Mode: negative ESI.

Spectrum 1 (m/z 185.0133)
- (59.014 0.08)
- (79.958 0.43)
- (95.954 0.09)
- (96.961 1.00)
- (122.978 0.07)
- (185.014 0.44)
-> Likely inorganic or metal-containing ion. The spectrum may be mixed. Observed at 314 s. CE 53.

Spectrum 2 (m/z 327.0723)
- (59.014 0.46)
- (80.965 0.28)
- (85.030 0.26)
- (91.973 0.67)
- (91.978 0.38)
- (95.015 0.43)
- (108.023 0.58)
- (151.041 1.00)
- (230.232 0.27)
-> Ion formula probably C14H15O9-. Observed at 283 s. CE 53.
Peak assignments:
  m/z 59.014 C2H3O2-
  m/z 85.030 C4H5O2-
  m/z 95.015 C5H3O2-
  m/z 108.023 C6H4O2-•
  m/z 151.041 C8H7O3- loss of C6H8O6

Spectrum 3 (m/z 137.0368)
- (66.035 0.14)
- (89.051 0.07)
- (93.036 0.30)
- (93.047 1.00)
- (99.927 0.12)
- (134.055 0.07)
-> Ion formula probably C6H5N2O2-. The spectrum may be mixed. Observed at 284 s. CE 53.
Peak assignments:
  m/z 66.035 C4H4N- loss of C2HNO2
  m/z 93.047 C5H5N2- loss of CO2

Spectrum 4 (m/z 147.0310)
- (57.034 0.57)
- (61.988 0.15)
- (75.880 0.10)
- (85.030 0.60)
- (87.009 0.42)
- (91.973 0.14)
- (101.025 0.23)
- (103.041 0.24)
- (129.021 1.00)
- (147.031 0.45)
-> Ion formula C5H7O5-; adduct and structure open. Observed at 323 s. CE 53.
Peak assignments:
  m/z 57.034 C3H5O- loss of C2H2O4
  m/z 85.030 C4H5O2- loss of CH2O3
  m/z 87.009 C3H3O3- loss of C2H4O2
  m/z 101.025 C4H5O3- loss of CH2O2
  m/z 103.041 C4H7O3- loss of CO2
  m/z 147.031 C5H7O5- (precursor)

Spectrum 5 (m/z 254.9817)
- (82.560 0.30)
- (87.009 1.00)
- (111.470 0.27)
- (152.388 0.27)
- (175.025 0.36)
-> C6H7O9S-; most likely C6H8O9S as [M-H]-. No structure assigned. This scan alone may not settle the call. Observed at 284 s. CE 53.
Ranked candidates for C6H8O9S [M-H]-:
  ascorbic acid 2-sulfate, O=C1OC(C(O)CO)C(O)=C1OS(=O)(=O)O (0.38)
  Ascorbic acid 3-sulfate, O=C1OC(C(O)CO)C(OS(=O)(=O)O)=C1O (0.18)
  none of these (0.44)
Peak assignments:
  m/z 87.009 C3H3O3- loss of C3H4O6S
  m/z 175.025 C6H7O6- loss of SO3

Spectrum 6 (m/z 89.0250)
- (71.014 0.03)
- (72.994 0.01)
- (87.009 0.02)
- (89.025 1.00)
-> C3H5O3-; most likely C3H6O3 as [M-H]-. No structure assigned. Observed at 310 s. CE 53.
Ranked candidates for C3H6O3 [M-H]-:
  Lactic acid, CC(O)C(=O)O (0.12)
  1,1-dihydroxypropan-2-one, CC(=O)C(O)O (0.08)
  Dihydroxyacetone, O=C(CO)CO (0.06)
  prop-2-ene-1,1,2-triol, C=C(O)C(O)O (0.05)
  3,3-dihydroxypropanal, O=CCC(O)O (0.04)
  none of these (0.65)
Peak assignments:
  m/z 71.014 C3H3O2- loss of H2O
  m/z 72.994 C2HO3- loss of CH4
  m/z 89.025 C3H5O3- (precursor)

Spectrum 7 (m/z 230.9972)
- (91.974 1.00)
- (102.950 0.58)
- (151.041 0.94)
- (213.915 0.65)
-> Likely inorganic or metal-containing ion. Observed at 287 s. CE 53.

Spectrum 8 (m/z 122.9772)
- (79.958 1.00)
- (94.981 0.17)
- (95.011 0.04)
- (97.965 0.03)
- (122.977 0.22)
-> Likely inorganic or metal-containing ion. Observed at 313 s. CE 53.

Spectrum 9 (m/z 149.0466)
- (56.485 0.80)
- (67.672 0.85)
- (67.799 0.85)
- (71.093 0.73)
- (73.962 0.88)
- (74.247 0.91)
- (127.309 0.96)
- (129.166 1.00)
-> Ion formula probably C6H5N4O-. Some main peaks are unassigned, so the spectrum may be mixed. Observed at 300 s. CE 53.

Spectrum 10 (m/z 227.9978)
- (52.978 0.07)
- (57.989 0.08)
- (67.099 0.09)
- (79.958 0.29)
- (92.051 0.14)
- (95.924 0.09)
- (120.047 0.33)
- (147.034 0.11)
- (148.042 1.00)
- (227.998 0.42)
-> C8H6NO5S-; most likely C8H7NO5S as [M-H]-. No structure assigned. Observed at 314 s. CE 53.
Peak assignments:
  m/z 92.051 C6H6N- loss of C2O5S
  m/z 147.034 C8H5NO2-•
  m/z 148.042 C8H6NO2- loss of SO3
  m/z 227.998 C8H6NO5S- (precursor)

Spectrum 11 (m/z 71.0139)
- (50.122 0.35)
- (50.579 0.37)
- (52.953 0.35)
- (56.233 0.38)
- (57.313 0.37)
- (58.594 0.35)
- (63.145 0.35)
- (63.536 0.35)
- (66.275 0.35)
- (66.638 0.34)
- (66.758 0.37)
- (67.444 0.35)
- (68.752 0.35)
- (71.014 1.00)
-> Ion formula probably C3H3O2-. Another ion of the same compound would help confirm this. Some main peaks are unassigned, so the spectrum may be mixed. Observed at 300 s. CE 53.

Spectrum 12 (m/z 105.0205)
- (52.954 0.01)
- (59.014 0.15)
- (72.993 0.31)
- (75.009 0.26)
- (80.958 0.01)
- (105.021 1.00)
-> Formula: undetermined. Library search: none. Observed at 310 s. CE 53.

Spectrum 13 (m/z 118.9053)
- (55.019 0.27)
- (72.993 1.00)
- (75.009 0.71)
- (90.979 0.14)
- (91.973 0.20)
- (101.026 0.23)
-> Formula: undetermined. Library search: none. The spectrum may be mixed. Observed at 306 s. CE 53.

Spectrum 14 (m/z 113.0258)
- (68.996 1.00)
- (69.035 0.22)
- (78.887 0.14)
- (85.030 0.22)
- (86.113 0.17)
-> Formula: undetermined. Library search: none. The spectrum may be mixed. Observed at 307 s. CE 53.

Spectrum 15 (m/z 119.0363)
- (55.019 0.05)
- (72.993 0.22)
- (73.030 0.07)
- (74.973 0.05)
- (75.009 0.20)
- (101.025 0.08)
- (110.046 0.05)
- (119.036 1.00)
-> Losses from the precursor: H2O to 101.025. Formula: undetermined. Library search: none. Observed at 320 s. CE 53.

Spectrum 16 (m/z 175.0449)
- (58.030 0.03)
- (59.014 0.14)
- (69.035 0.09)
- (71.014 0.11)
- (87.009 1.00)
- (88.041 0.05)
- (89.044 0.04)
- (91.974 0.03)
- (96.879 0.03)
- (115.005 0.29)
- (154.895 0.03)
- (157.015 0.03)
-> Formula: undetermined. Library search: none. The spectrum may be mixed. Observed at 301 s. CE 53.

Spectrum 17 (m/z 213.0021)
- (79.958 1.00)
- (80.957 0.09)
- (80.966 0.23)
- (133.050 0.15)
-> Likely inorganic or metal-containing ion. The spectrum may be mixed. Observed at 290 s. CE 53.

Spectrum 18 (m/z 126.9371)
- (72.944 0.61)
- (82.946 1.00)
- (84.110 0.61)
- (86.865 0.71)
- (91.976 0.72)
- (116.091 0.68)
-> Likely inorganic or metal-containing ion. Observed at 290 s. CE 53.

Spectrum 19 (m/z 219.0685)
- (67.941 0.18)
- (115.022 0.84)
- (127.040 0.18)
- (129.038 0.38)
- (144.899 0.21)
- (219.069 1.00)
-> Tentative formulas, best first: C9H15O4S- (69% of fragment height). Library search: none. Observed at 317 s. CE 53.

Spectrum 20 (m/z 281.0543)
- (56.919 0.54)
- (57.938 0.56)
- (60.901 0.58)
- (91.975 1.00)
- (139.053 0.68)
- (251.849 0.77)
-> Likely inorganic or metal-containing ion. Observed at 303 s. CE 53.

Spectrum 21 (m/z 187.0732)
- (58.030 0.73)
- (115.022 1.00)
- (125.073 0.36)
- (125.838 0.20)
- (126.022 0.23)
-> Ion formula probably C7H11N2O4-. The spectrum may be mixed. Observed at 300 s. CE 53.

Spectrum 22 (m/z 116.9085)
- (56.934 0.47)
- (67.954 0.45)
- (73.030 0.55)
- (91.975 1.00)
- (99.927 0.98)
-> Likely inorganic or metal-containing ion. The spectrum may be mixed. Observed at 284 s. CE 53.

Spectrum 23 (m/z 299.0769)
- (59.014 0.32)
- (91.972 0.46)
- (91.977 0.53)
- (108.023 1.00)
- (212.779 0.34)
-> Ion formula probably C13H15O8-. Observed at 290 s. CE 53.

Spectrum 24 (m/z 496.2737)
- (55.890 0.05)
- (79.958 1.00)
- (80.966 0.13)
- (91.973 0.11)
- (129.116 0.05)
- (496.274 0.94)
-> Ion formula probably C26H42NO6S-. This scan alone may not settle the call. Observed at 283 s. CE 53.
Peak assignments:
  m/z 80.966 HO3S-
  m/z 496.274 C26H42NO6S- (precursor)

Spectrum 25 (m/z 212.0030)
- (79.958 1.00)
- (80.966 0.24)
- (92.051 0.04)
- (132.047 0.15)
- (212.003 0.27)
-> Likely inorganic or metal-containing ion. Observed at 293 s. CE 53.

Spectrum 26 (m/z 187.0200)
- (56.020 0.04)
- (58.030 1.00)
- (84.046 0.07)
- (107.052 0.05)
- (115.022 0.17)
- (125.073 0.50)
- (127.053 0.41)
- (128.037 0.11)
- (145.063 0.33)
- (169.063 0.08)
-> Formula: undetermined. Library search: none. The spectrum may be mixed. Observed at 307 s. CE 53.

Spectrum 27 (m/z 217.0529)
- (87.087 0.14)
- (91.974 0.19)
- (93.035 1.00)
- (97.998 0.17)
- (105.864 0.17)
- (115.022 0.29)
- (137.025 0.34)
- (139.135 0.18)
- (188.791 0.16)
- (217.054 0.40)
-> Tentative formulas, best first: C9H13O4S- (46% of fragment height). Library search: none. Observed at 291 s. CE 53.

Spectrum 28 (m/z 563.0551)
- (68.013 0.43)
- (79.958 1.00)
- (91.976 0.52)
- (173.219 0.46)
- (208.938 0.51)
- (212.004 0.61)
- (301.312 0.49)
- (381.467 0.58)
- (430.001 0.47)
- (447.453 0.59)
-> Likely inorganic or metal-containing ion. This scan alone may not settle the call. Observed at 283 s. CE 53.

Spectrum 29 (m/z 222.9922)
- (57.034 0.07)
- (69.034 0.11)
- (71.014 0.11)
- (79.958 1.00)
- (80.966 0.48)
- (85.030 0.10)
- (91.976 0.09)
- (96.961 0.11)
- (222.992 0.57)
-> Likely inorganic or metal-containing ion. Observed at 320 s. CE 53.

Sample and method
Organism: Rattus norvegicus
MS platform: Thermo Q Exactive Orbitrap
Run details: time: 3 weeks treatment; treatment: vehicle (saline); material: serum; health: chronic social isolation (depression model); chromatography: HILIC; SeQuant ZIC-HILIC (150 x 2.1mm,5um); group: Chronic social isolation
Data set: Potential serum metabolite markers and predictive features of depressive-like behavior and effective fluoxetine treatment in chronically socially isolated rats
